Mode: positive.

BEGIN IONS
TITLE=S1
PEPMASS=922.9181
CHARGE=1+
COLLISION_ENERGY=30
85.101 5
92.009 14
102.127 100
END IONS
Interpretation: Low-mass fragments fit 102.127 C6H16N+, 85.101 C6H13+. It comes off at 28.5 min.

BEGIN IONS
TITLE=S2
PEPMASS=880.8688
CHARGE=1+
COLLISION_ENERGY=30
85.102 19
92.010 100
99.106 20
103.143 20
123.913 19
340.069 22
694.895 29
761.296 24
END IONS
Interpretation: Best ion formula, uncertain: C56H114NO5+. It comes off at 28.5 min.

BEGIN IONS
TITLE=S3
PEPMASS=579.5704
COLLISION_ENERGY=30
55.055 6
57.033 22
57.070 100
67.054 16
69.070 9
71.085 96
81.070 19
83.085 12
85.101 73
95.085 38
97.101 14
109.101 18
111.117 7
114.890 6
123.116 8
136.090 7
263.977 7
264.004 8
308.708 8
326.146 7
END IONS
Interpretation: Formula candidates: C38H75O3+ (score 0.88, explains 78%). The first would be C38H74O3 as [M+H]+. Under C38H75O3+: main product ions: 123.116 C9H15+, 111.117 C8H15+, 109.101 C8H13+, 97.101 C7H13+, 95.085 C7H11+, 85.101 C6H13+, 83.085 C6H11+, 81.070 C6H9+, 71.085 C5H11+, 69.070 C5H9+, 67.054 C5H7+, 57.070 C4H9+, 57.033 C3H5O+, 55.055 C4H7+. The spectrum may be mixed. It comes off at 28.5 min.

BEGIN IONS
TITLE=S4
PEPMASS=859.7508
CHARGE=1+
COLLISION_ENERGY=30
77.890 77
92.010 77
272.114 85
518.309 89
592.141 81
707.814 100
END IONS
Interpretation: Ion formula C53H104KO5+; adduct and structure open. Another ion of the same compound would help confirm this. Some main peaks are unassigned, so the spectrum may be mixed. It comes off at 28.5 min.

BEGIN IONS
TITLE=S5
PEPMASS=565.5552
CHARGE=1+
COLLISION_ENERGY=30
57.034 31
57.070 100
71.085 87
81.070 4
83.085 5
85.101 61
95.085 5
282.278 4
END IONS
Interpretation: Formula candidates: C37H73O3+ (score 0.89, explains 83%). The first would be C37H72O3 as [M+H]+. Under C37H73O3+: fragment formulas: 95.085 C7H11+, 85.101 C6H13+, 83.085 C6H11+, 81.070 C6H9+, 71.085 C5H11+, 57.070 C4H9+, 57.034 C3H5O+. It comes off at 28.5 min.

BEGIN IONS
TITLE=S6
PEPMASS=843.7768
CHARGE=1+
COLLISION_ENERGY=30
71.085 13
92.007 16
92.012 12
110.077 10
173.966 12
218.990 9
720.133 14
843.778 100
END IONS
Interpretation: Ion formula C53H104NaO5+; adduct and structure open. Another ion of the same compound would help confirm this. It comes off at 28.6 min.

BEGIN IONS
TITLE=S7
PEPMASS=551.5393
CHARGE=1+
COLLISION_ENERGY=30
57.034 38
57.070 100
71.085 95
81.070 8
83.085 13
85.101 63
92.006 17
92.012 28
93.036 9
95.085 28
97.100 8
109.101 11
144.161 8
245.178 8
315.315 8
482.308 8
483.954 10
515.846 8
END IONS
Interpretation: Formula candidates: C36H71O3+ (score 0.84, explains 60%). The first would be C36H70O3 as [M+H]+. Under C36H71O3+: assigned ions: 109.101 C8H13+, 97.100 C7H13+, 95.085 C7H11+, 85.101 C6H13+, 83.085 C6H11+, 81.070 C6H9+, 71.085 C5H11+, 57.070 C4H9+, 57.034 C3H5O+. It comes off at 28.6 min.

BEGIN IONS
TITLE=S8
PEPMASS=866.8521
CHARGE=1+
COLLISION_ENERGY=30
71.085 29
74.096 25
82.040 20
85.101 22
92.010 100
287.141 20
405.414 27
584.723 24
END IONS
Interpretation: Low-mass fragments fit 85.101 C6H13+, 74.096 C4H12N+, 71.085 C5H11+. It comes off at 28.6 min.

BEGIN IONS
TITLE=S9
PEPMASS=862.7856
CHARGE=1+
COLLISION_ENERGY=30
67.054 63 C5H7+
69.070 57 C5H9+
71.005 42
71.085 52 C5H11+
81.070 86 C6H9+
83.085 100 C6H11+
85.101 43 C6H13+
92.011 50
95.085 76 C7H11+
97.101 92 C7H13+
107.994 39
109.102 72 C8H13+
123.117 41 C9H15+
124.115 41
135.116 45 C10H15+
135.932 43
563.497 56
772.350 53
777.546 50
END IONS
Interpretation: Likely formula C54H100O6 ([M+NH4]+, ion C54H104NO6+). Likely class: Glycerolipids. Estimated probability 0.81. It comes off at 28.7 min.

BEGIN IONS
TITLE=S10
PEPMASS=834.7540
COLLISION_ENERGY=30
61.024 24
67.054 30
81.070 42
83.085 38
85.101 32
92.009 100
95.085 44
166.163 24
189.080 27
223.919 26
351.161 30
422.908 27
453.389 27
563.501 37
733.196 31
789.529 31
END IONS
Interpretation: Best ion formula, uncertain: C52H100NO6+. Some main peaks are unassigned, so the spectrum may be mixed. It comes off at 28.7 min.

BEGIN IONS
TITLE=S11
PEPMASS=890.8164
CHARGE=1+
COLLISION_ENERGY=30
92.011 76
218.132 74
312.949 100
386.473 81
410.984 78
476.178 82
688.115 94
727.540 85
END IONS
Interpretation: Best ion formula, uncertain: C56H108NO6+. Some main peaks are unassigned, so the spectrum may be mixed. It comes off at 28.7 min.

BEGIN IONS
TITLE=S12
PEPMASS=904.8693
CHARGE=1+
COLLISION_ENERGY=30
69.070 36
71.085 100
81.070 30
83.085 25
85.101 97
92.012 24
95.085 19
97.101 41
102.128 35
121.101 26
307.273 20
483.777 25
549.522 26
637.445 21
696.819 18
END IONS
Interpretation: Low-mass fragments fit 121.101 C9H13+, 102.128 C6H16N+, 97.101 C7H13+, 95.085 C7H11+, 85.101 C6H13+, 83.085 C6H11+, 81.070 C6H9+, 71.085 C5H11+, 69.070 C5H9+. It comes off at 28.7 min.

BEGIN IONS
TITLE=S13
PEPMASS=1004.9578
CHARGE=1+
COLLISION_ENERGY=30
88.112 100
92.010 9
100.126 6
102.989 7
103.047 7
115.040 6 C5H7O3+
116.983 7
123.017 8
338.094 8
347.085 9
366.827 8
414.756 7
458.058 7
665.380 9
1000.953 9
END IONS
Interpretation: Best ion formula, uncertain: C64H126NO6+. Estimated probability 0.77. It comes off at 28.7 min.

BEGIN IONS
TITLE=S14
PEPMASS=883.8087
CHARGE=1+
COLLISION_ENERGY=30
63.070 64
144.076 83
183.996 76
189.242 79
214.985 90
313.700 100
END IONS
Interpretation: Best ion formula, uncertain: C56H108NaO5+. Another ion of the same compound would help confirm this. Some main peaks are unassigned, so the spectrum may be mixed. It comes off at 28.8 min.

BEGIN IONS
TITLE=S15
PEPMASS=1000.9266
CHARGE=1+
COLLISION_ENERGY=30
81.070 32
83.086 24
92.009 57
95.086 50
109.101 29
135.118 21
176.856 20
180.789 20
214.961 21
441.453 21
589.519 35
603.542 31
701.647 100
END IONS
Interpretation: Ion formula C64H122NO6+; adduct and structure open. It comes off at 28.8 min.

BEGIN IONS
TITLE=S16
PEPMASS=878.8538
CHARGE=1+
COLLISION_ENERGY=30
67.054 5 C5H7+
69.070 14 C5H9+
71.085 100 C5H11+
81.070 10 C6H9+
83.085 11 C6H11+
85.101 74 C6H13+
88.112 7
92.011 19
95.085 10 C7H11+
97.101 19 C7H13+
99.117 7 C7H15+
109.101 8 C8H13+
111.117 9 C8H15+
113.132 6 C8H17+
123.117 10 C9H15+
154.052 5
304.765 4
351.901 4
354.288 5
358.070 5
577.524 14
579.561 13
591.533 11
605.552 8
619.571 9
END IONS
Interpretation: Likely formula C56H108O5 ([M+NH4]+, ion C56H112NO5+). This scan alone may not settle the call. Estimated probability 0.75. It comes off at 28.8 min.

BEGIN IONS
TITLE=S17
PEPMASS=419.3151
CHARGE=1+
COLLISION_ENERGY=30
57.070 49 C4H9+
71.085 98 C5H11+
85.101 47 C6H13+
92.010 28
149.023 100 C8H5O3+
191.884 7
286.818 6
END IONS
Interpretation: Likely formula C26H42O4 ([M+H]+, ion C26H43O4+). Likely class: Benzene and substituted derivatives. Estimated probability 0.97. It comes off at 28.9 min.
Chance of each structure for C26H42O4 [M+H]+: Diisononyl phthalate, CC(C)CCCCCCOC(=O)c1ccccc1C(=O)OCCCCCCC(C)C: 0.30; Bis(3,5,5-trimethylhexyl) phthalate, CC(CCOC(=O)c1ccccc1C(=O)OCCC(C)CC(C)(C)C)CC(C)(C)C: 0.05; bis(2,4-dimethylheptyl) benzene-1,2-dicarboxylate, CCCC(C)CC(C)COC(=O)c1ccccc1C(=O)OCC(C)CC(C)CCC: 0.03; not listed: 0.62

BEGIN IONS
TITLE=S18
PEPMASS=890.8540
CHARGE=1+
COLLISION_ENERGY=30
81.070 40 C6H9+
83.085 36 C6H11+
88.112 40 C5H14N+
92.012 66
95.086 50 C7H11+
102.856 26
109.101 36 C8H13+
174.117 36
452.024 36
589.358 40
605.538 39 C38H71NO4+•
633.579 100 C41H77O4+
END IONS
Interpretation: Best ion formula, uncertain: C57H112NO5+. Another ion of the same compound would help confirm this. Estimated probability 0.85. It comes off at 28.9 min.

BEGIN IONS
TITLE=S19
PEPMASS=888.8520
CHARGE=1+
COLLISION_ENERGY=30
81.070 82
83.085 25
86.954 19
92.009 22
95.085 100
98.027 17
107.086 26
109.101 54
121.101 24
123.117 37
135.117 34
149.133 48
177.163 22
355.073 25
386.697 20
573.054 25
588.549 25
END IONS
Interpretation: Low-mass fragments fit 149.133 C11H17+, 123.117 C9H15+, 121.101 C9H13+, 109.101 C8H13+, 95.085 C7H11+, 83.085 C6H11+, 81.070 C6H9+. It comes off at 28.9 min.

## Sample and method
Source: Mus musculus
Mass spectrometer: Thermo Q Exactive Orbitrap
Preparation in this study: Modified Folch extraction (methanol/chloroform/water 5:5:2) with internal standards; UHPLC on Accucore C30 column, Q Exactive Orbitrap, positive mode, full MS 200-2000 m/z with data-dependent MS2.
This injection: genotype: wild type; time: 96 h; strain: 3T3-L1; treatment: odd-chain fatty acid mix (FA 15:0, FA 17:0); material: differentiated adipocytes (cultured cells); dose: 100 uM
Project: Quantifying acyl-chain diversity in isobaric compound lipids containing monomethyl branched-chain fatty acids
